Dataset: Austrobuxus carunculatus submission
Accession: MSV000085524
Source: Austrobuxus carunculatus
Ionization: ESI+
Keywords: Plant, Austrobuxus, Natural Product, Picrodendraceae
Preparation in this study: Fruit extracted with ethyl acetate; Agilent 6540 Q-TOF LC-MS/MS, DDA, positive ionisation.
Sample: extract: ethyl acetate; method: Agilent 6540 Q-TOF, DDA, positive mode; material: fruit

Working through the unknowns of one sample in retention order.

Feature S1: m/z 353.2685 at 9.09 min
- big peaks: 67.0538 [C5H7+]	79.0546 [C6H7+]	81.0690 [C6H9+]	91.0531	95.0861 [C7H11+]	109.0646 [C7H9O+]	109.1008 [C8H13+]	121.1009 [C9H13+]	133.1000 [C10H13+]	149.9991	233.1869	255.0080
- mid-size peaks: 55.0536 [C4H7+]	57.0687	77.0389 [C6H5+]	93.0686	105.0702 [C8H9+]	107.0852 [C8H11+]	111.0799 [C7H11O+]	131.0844	135.1175 [C10H15+]	173.1324 [C13H17+]
- small peaks: 91.1007	95.1327	105.0306	131.8718	149.1341	159.1135
Result: Likely the lipid MG 18:3 (C21H36O4, [M+H]+). (p = 0.74)

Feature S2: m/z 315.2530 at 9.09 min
- big peaks: 55.0538 [C4H7+]	56.9643	67.0559	69.0698 [C5H9+]	81.0702 [C6H9+]	93.0680	111.0443 [C6H7O2+]	121.1013 [C9H13+]	131.0089	135.1181	164.8751
- mid-size peaks: 205.1605
- small peaks: 105.0693 [C8H9+]	111.0971	249.0856
Result: Ion C18H35O4+, likely [M+H]+ of C18H34O4; structure open. (p = 0.83).
Structure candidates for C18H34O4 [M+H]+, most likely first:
  Dibutyl sebacate, CCCCOC(=O)CCCCCCCCC(=O)OCCCC, p=21%
  something else, p=79%

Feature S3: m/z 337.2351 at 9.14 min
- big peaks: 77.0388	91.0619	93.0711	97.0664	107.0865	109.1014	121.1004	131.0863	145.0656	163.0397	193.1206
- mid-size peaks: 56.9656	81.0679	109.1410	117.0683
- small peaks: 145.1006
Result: Ion formula C18H34NaO4+; adduct and structure open. Another ion of the same compound would help confirm this.

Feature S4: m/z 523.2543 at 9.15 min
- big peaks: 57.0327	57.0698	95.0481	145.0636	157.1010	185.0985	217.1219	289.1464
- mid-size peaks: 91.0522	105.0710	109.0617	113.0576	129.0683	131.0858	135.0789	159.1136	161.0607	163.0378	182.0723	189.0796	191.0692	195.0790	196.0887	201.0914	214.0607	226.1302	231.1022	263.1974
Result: Low-mass fragments fit 157.1010 C12H13+, 131.0858 C10H11+, 57.0698 C4H9+.

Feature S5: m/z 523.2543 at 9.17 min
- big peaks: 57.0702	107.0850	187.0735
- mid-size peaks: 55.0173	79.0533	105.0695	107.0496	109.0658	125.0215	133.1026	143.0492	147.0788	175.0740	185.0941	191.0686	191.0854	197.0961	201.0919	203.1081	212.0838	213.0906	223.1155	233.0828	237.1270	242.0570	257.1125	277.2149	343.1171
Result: Low-mass fragments fit 107.0850 C8H11+, 107.0496 C7H7O+, 105.0695 C8H9+, 57.0702 C4H9+, 55.0173 C3H3O+.

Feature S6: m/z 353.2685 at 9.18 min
- big peaks: 67.0538 [C5H7+]	79.0544 [C6H7+]	81.0699 [C6H9+]	93.0696 [C7H9+]	95.0856 [C7H11+]
- mid-size peaks: 55.0546 [C4H7+]	69.0698 [C5H9+]	77.0384 [C6H5+]	83.0847 [C6H11+]	91.0527	95.0472	105.0698 [C8H9+]	109.1011 [C8H13+]	119.0858 [C9H11+]	121.1001 [C9H13+]	123.1165 [C9H15+]	131.0861 [C10H11+]	133.1022	135.1171 [C10H15+]	147.1173 [C11H15+]	271.1894 [C15H27O4+]
- small peaks: 107.0830	129.0683	161.1333	181.0286	186.1392	187.0744	339.2114
Result: Likely the lipid MG 18:3 (C21H36O4, [M+H]+). (p = 0.76)

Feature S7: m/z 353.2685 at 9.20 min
- big peaks: 67.0538 [C5H7+]	79.0545 [C6H7+]	81.0701 [C6H9+]	95.0857 [C7H11+]	107.0858 [C8H11+]
- mid-size peaks: 55.0538 [C4H7+]	57.0696 [C4H9+]	69.0695 [C5H9+]	93.0698 [C7H9+]	105.0699 [C8H9+]	109.1016 [C8H13+]	121.1012 [C9H13+]	131.0845 [C10H11+]	135.1154	145.1007 [C11H13+]
- small peaks: 57.0330 [C3H5O+]	75.0439 [C3H7O2+]	77.0390 [C6H5+]	78.0464	91.0554	94.0733	119.0839	119.1568	135.0788	149.1284	161.1315 [C12H17+]	163.1455	272.1435
Result: Likely the lipid MG 18:3 (C21H36O4, [M+H]+). (p = 0.77)

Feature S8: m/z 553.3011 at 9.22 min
- big peaks: 57.0699 [C4H9+]	71.0852 [C5H11+]	81.0702 [C6H9+]	155.1430 [C10H19O+]	535.2897 [C29H43O9+]
- mid-size peaks: 69.0693 [C5H9+]	95.0850 [C7H11+]	97.0640 [C6H9O+]	123.0421	137.0591 [C8H9O2+]	149.0591 [C9H9O2+]	149.0982	159.0775	163.0739	175.0748 [C11H11O2+]	175.1101	193.0853 [C11H13O3+]	203.0663	221.0801 [C12H13O4+]	229.0849 [C14H13O3+]	239.0932	273.0754 [C15H13O5+]	281.1153	299.1266 [C18H19O4+]	363.1405	473.2534 [C27H37O7+]	491.2628 [C27H39O8+]	536.2933
Result: Best ion formula, uncertain: C29H45O10+. (p = 0.78)

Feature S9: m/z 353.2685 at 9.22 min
- big peaks: 67.0540 [C5H7+]	79.0534 [C6H7+]	81.0689 [C6H9+]	93.0695 [C7H9+]	95.0858 [C7H11+]	107.0846 [C8H11+]	121.1017 [C9H13+]
- mid-size peaks: 69.0696 [C5H9+]	71.0488 [C4H7O+]	83.0502	94.0724	103.0750 [C5H11O2+]	105.0701 [C8H9+]	113.0960 [C7H13O+]	123.1155	131.0845 [C10H11+]	134.9783	135.0769	135.1147	145.1007 [C11H13+]	147.1152	149.1315 [C11H17+]	159.1147	160.1256	161.1318 [C12H17+]	173.1324 [C13H17+]	187.1502	190.9787
Result: Likely the lipid MG 18:3 (C21H36O4, [M+H]+). (p = 0.73)

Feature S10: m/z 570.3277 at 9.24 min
- big peaks: 57.0703 [C4H9+]	69.0332 [C4H5O+]	71.0852 [C5H11+]	81.0702 [C6H9+]	85.1010 [C6H13+]	95.0836	177.0908 [C11H13O2+]	191.0703 [C11H11O3+]	207.1025	209.0808 [C11H13O4+]	221.0820	239.0900	255.0990	363.1444	535.2896 [C29H43O9+]
- mid-size peaks: 55.0544 [C4H7+]	135.0805 [C9H11O+]	137.0596 [C8H9O2+]	155.1449	163.0759 [C10H11O2+]	187.0733	191.1078	193.0848 [C11H13O3+]	263.1053	287.1220	319.1164	491.2627 [C27H39O8+]	517.2755
Result: Best ion formula, uncertain: C29H48NO10+. (p = 0.58)

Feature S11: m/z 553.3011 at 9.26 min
- big peaks: 81.0699 [C6H9+]	535.2913 [C29H43O9+]
- mid-size peaks: 57.0697 [C4H9+]	69.0323	71.0851 [C5H11+]	85.0998	95.0492 [C6H7O+]	95.0845 [C7H11+]	97.0647 [C6H9O+]	105.0705 [C8H9+]	127.0763	137.1307	149.0962 [C10H13O+]	159.1174 [C12H15+]	171.0799 [C12H11O+]	173.0970	177.0542 [C10H9O3+]	187.0746 [C12H11O2+]	191.0700 [C11H11O3+]	205.0860 [C12H13O3+]	209.0795	271.1340	281.1151	301.1397	317.1372 [C18H21O5+]	327.1238	363.1419	491.2633 [C27H39O8+]
Result: Best ion formula, uncertain: C29H45O10+. (p = 0.82)

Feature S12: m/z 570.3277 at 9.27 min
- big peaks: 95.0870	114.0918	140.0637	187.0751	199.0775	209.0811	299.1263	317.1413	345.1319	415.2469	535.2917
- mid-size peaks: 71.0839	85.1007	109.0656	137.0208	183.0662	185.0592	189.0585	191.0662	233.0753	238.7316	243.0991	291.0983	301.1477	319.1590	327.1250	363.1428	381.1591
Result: Best ion formula, uncertain: C29H48NO10+. Another ion of the same compound would help confirm this.

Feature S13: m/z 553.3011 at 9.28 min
- big peaks: 71.0859 [C5H11+]	95.0855 [C7H11+]	193.0819	363.1427 [C19H23O7+]	535.2885 [C29H43O9+]
- mid-size peaks: 57.0703 [C4H9+]	81.0696 [C6H9+]	85.1015 [C6H13+]	129.0533	135.0819	153.0533	163.0396 [C9H7O3+]	163.0761 [C10H11O2+]	181.0864 [C10H13O3+]	201.0883	204.0911	207.1004 [C12H15O3+]	209.0829	223.0238 [C10H7O6+]	227.1079	233.1218	237.0894	238.0826 [C12H14O5+•]	241.1198	299.1248	301.1421 [C18H21O4+]	491.2616 [C27H39O8+]	536.2957 [C29H44O9+•]
Result: Best ion formula, uncertain: C29H45O10+. This scan alone may not settle the call. (p = 0.81)

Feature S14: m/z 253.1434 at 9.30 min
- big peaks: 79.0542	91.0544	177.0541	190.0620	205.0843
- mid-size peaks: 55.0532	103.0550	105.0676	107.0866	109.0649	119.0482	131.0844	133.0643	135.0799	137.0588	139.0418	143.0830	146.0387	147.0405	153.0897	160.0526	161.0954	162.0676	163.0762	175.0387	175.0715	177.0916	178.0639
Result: Best ion formula, uncertain: C14H21O4+.

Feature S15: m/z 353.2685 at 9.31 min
- big peaks: 81.0695 [C6H9+]	93.0692 [C7H9+]	95.0852 [C7H11+]
- mid-size peaks: 53.0369	55.0545 [C4H7+]	67.0537 [C5H7+]	69.0699 [C5H9+]	79.0543 [C6H7+]	83.0848 [C6H11+]	91.0526	105.0693 [C8H9+]	107.0856 [C8H11+]	109.1011 [C8H13+]	117.0689 [C9H9+]	121.1012 [C9H13+]	131.0853 [C10H11+]	133.0998	135.1182	145.1010 [C11H13+]
- small peaks: 57.0700 [C4H9+]	68.0573	75.0431 [C3H7O2+]	159.1067	163.1494	176.9877	183.1361	187.1449	201.1636
Result: Likely the lipid MG 18:3 (C21H36O4, [M+H]+). (p = 0.76)

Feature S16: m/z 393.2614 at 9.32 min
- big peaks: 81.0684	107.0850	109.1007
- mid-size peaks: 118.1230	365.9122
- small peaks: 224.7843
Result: Low-mass fragments fit 118.1230 C6H16NO+, 109.1007 C8H13+, 107.0850 C8H11+.

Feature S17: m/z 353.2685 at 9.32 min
- big peaks: 55.0538 [C4H7+]	57.0710	67.0544 [C5H7+]	69.0699 [C5H9+]	79.0540 [C6H7+]	81.0699 [C6H9+]	93.0692 [C7H9+]	95.0854 [C7H11+]	109.1011 [C8H13+]	121.1011 [C9H13+]	135.1156	173.1321 [C13H17+]
- mid-size peaks: 57.0338 [C3H5O+]	77.0381 [C6H5+]	83.0864 [C6H11+]	91.0528	92.0561	103.0539 [C8H7+]	105.0705 [C8H9+]	107.0850 [C8H11+]	117.0691 [C9H9+]	130.0779 [C10H10+•]	131.0843	141.0701 [C11H9+]	145.1002 [C11H13+]	149.1324 [C11H17+]	155.0258	175.1491
Result: Likely the lipid MG 18:3 (C21H36O4, [M+H]+). (p = 0.76)

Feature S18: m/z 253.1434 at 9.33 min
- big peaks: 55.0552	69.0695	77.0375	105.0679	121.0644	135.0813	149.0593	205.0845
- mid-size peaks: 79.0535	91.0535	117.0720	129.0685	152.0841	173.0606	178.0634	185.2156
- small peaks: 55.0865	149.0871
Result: Best ion formula, uncertain: C14H21O4+.

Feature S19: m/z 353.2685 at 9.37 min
- big peaks: 55.0536 [C4H7+]	67.0539 [C5H7+]	79.0546 [C6H7+]	81.0699 [C6H9+]	91.0563	93.0687	95.0854 [C7H11+]	105.0699 [C8H9+]	107.0855 [C8H11+]
- mid-size peaks: 69.0705 [C5H9+]	83.0488 [C5H7O+]	109.1027	121.1018 [C9H13+]	126.9838	131.0846 [C10H11+]	147.1145	158.1051	161.1309
- small peaks: 67.0186	77.0384 [C6H5+]	79.0826	122.9528	133.0993	145.0458	163.1478 [C12H19+]	173.1455	176.1194	202.7923
Result: Likely the lipid MG 18:3 (C21H36O4, [M+H]+). (p = 0.76)
